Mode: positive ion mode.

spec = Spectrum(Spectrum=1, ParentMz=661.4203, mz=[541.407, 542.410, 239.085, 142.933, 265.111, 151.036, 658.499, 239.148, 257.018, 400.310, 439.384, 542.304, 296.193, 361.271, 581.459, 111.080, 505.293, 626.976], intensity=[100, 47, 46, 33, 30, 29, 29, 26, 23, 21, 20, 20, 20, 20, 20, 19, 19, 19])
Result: Best ion formula, uncertain: C31H65O12S+. This ion alone may not settle the call. Elutes at 8.2 min.

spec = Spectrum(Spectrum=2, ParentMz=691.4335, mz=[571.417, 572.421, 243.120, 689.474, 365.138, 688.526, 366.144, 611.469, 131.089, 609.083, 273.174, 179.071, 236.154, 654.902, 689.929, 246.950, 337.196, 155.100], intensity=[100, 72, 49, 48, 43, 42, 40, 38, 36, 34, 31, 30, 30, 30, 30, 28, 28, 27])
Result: Best ion formula, uncertain: C34H68KO11+. This ion alone may not settle the call. Elutes at 7.6 min.

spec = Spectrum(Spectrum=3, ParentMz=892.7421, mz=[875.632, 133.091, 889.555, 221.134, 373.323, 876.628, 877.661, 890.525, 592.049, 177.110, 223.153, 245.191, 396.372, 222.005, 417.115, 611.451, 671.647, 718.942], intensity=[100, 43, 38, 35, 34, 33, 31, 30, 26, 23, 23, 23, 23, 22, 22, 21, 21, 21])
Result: Best ion formula, uncertain: C57H98NO6+. A better scan would help confirm this. Elutes at 7.2 min.

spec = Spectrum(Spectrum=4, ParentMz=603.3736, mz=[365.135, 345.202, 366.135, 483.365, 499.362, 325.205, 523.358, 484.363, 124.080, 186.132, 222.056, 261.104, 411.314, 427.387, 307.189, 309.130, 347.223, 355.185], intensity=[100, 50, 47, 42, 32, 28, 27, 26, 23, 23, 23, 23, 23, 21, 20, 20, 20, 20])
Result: Best ion formula, uncertain: C28H59O11S+. This ion alone may not settle the call. Elutes at 7.5 min.

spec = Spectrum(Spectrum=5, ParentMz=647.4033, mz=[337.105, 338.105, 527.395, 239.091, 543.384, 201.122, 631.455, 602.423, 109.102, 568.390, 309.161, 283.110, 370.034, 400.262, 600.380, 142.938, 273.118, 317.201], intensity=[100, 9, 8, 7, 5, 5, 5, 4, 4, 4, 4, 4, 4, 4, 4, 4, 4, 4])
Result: Best ion formula, uncertain: C30H63O12S+. This ion alone may not settle the call. Elutes at 7.6 min.

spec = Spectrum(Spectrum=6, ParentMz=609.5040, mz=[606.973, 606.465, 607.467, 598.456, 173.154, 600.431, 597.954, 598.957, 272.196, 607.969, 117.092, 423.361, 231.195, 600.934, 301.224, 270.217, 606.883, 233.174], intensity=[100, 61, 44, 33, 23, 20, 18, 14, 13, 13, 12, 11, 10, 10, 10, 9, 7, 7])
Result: Best ion formula, uncertain: C32H69N2O8+. This ion alone may not settle the call. Much of the strong signal is not assigned to this ion. Elutes at 8.9 min.

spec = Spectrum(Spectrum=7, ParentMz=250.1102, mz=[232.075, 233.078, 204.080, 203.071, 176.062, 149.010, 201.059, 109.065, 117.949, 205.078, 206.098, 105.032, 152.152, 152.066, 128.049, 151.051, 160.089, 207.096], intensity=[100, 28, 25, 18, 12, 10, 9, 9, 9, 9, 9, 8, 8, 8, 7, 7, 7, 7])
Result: Likely metal adduct ion. A better scan would help confirm this. Elutes at 7.3 min.

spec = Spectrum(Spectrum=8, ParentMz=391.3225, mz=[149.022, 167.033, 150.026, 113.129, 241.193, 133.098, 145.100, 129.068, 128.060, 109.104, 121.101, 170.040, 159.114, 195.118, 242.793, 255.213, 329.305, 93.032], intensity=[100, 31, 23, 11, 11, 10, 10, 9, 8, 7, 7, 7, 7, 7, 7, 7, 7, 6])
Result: Best ion formula, uncertain: C25H43O3+. This spectrum alone may not be enough to confirm it. Elutes at 8.5 min.

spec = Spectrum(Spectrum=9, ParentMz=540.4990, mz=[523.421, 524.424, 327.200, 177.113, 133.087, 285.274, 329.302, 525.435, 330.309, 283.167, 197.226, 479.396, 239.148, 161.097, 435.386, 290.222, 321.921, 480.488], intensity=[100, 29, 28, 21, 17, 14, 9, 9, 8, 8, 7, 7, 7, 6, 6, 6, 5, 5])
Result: Best ion formula, uncertain: C33H66NO4+. Much of the strong signal is not assigned to this ion. Elutes at 7.4 min.

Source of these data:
Organism or sample type: Homo sapiens
Mass spectrometer: maXis
Material: skin swab
Data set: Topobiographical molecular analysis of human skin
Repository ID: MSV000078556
